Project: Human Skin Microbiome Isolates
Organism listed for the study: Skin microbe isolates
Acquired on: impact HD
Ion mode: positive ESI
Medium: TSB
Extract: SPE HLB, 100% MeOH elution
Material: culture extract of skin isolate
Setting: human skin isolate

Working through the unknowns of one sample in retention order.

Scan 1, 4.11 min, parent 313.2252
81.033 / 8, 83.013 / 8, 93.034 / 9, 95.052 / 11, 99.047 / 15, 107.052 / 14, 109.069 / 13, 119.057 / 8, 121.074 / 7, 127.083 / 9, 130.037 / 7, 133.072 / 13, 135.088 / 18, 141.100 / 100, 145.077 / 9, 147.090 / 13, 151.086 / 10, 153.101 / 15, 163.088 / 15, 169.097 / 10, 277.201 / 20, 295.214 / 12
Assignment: Mass differences fit H2O to 295.214. Low-mass fragments fit 169.097 C8H13N2O2+, 83.013 C4H3O2+, 81.033 C5H5O+. No confident formula. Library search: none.

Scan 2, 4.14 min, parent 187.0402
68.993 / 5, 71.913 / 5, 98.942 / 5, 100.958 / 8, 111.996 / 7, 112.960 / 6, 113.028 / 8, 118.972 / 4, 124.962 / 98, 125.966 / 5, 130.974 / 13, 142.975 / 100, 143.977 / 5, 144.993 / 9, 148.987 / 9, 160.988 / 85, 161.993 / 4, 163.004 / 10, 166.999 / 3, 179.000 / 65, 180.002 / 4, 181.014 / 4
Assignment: Likely inorganic or metal-containing ion.

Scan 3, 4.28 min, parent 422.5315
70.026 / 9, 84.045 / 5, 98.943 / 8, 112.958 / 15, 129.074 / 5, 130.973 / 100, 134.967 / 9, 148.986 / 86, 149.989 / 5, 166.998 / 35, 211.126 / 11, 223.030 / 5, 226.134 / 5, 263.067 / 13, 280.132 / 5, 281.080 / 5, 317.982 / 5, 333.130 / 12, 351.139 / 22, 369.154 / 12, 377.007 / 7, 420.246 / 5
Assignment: Likely inorganic or metal-containing ion. This scan alone may not settle the call.

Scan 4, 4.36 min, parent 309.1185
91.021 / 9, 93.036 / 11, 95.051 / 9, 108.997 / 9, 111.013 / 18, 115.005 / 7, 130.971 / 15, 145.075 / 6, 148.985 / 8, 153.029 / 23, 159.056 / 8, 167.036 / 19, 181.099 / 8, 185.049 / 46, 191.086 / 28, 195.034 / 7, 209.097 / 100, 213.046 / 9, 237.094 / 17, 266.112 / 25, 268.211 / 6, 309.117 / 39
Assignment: Mass differences fit HNCO to 266.112. Low-mass fragments fit 153.029 C6H5N2O3+. No confident formula. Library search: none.

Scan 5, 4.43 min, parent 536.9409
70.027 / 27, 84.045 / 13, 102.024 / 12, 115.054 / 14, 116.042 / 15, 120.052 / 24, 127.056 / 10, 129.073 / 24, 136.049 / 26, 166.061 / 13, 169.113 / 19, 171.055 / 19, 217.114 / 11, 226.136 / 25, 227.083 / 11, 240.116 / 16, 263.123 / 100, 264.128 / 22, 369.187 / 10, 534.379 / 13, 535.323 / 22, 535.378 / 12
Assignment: Low-mass fragments fit 166.061 C7H8N3O2+, 115.054 C9H7+, 84.045 C4H6NO+. No confident formula. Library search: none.

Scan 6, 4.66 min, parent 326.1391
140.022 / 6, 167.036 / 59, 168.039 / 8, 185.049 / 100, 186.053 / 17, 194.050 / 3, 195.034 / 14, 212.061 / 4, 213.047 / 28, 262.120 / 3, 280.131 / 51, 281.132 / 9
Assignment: Likely formula C19H19NO4 ([M+H]+, ion C19H20NO4+).

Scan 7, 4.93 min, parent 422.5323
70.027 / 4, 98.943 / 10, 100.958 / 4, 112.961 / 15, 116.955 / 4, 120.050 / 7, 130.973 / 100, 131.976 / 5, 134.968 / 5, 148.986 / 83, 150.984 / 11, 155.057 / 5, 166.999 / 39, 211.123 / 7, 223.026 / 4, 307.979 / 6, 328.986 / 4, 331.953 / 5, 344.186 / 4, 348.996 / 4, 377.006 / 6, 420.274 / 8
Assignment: Likely inorganic or metal-containing ion.

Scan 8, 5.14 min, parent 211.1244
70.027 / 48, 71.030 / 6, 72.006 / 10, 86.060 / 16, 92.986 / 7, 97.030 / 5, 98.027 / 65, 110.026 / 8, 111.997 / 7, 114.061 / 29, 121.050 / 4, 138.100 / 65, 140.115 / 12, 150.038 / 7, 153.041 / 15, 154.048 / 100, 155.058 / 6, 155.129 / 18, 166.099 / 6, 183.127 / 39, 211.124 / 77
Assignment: No confident formula. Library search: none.

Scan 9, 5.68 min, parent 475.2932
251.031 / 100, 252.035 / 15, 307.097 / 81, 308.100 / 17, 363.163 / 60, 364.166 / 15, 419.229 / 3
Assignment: Best ion formula, uncertain: C26H35N8O+. Another ion of the same compound would help confirm this. Some main peaks are unassigned, so the spectrum may be mixed.

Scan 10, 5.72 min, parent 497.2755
132.072 / 6, 145.074 / 3 "C7H10N2Na+", 150.085 / 9, 212.040 / 5, 230.048 / 9, 309.111 / 3 "C18H14N4Na+ loss of C8H20N4O", 311.278 / 3, 385.148 / 4 "C18H18N8NaO+ loss of C8H16", 441.211 / 34 "C22H26N8NaO+ loss of C4H8", 442.212 / 13, 497.276 / 100 "precursor"
Assignment: Best ion formula, uncertain: C26H34N8NaO+. This scan alone may not settle the call.

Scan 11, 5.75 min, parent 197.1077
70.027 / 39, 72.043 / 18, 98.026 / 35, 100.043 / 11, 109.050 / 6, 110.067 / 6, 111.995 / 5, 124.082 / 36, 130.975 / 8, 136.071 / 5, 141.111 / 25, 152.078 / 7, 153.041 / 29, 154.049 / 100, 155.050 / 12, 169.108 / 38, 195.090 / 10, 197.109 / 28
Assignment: No confident formula. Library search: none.

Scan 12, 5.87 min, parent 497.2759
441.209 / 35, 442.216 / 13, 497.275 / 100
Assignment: Best ion formula, uncertain: C27H37N4O5+. This scan alone may not settle the call.

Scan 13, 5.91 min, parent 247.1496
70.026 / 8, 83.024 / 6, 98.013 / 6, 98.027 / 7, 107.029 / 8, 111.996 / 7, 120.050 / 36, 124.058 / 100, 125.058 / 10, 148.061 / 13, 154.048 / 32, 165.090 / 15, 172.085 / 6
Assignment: No confident formula. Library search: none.

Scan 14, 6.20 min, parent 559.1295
115.045 / 3, 149.019 / 4, 223.046 / 6, 225.026 / 8, 227.024 / 3, 267.986 / 3, 283.030 / 3, 283.247 / 3, 284.998 / 8, 286.993 / 6, 299.060 / 6, 301.048 / 15, 302.045 / 3, 355.061 / 5, 357.059 / 12, 360.183 / 4 "C21H22N5O+ loss of C5H3ClNNaO2S", 559.128 / 100 "precursor"
Assignment: Best ion formula, uncertain: C26H25ClN6NaO3S+. This scan alone may not settle the call.
Possible structures for C26H25ClN6O3S [M+Na]+ (probability): N#CCCN(C1CCCC1)S(=O)(=O)c1ccc(Nc2ncc3c(n2)-c2ccc(Cl)cc2NC(=O)C3)cc1 0.08; [C-]#[N+]CCN(C1CCCC1)S(=O)(=O)c1ccc(Nc2ncc3c(n2)-c2ccc(Cl)cc2NC(=O)C3)cc1 0.03; not listed 0.89

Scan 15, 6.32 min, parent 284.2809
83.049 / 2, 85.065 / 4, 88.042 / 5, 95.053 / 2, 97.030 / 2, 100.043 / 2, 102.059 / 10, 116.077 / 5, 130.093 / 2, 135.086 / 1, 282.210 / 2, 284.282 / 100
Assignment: Low-mass fragments fit 83.049 C5H7O+. No confident formula. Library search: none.

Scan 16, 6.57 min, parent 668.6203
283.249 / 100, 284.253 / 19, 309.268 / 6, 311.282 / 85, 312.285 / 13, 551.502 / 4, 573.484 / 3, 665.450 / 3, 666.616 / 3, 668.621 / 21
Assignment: Best ion formula, uncertain: C41H82NO5+. This scan alone may not settle the call.

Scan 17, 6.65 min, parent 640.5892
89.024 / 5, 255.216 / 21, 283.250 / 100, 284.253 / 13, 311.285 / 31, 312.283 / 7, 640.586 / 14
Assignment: Best ion formula, uncertain: C39H78NO5+.

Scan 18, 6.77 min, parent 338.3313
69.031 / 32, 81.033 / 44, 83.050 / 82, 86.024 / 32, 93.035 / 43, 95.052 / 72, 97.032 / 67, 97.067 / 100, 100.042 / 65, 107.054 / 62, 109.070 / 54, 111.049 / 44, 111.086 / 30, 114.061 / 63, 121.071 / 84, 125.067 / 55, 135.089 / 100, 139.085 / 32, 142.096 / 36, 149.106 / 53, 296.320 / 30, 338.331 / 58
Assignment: Mass differences fit C2H2O to 296.320. Low-mass fragments fit 86.024 C3H4NO2+, 83.050 C5H7O+, 81.033 C5H5O+. No confident formula. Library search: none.

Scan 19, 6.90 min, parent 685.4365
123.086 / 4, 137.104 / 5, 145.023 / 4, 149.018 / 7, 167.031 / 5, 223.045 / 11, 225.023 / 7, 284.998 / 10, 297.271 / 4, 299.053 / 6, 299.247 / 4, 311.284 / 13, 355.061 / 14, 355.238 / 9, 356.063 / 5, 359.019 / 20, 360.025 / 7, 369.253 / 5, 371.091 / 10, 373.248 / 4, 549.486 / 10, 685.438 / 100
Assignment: Composition C42H63NaO4P+; not identified further. Another ion of the same compound would help confirm this.

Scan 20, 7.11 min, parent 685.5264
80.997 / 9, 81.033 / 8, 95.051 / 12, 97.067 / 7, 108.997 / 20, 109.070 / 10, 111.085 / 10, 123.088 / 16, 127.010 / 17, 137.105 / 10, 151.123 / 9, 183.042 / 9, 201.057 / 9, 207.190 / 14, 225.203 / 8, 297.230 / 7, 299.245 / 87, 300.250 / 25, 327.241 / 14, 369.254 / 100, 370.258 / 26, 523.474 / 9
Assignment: Low-mass fragments fit 151.123 C9H15N2+, 81.033 C5H5O+. No confident formula. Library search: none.

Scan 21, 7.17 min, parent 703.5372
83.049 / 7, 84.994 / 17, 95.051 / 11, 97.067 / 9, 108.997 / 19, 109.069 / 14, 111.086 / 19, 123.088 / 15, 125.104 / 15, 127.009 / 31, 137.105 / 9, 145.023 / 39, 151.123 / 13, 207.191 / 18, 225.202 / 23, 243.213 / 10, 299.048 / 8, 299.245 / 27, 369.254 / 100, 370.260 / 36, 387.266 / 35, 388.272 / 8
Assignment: Low-mass fragments fit 151.123 C9H15N2+, 83.049 C5H7O+. No confident formula. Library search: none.

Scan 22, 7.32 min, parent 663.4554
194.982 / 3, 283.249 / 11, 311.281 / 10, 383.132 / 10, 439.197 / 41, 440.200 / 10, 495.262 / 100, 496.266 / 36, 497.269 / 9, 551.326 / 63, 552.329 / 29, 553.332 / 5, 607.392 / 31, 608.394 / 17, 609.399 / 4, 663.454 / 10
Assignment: Composition C42H64O4P+; not identified further. This scan alone may not settle the call.
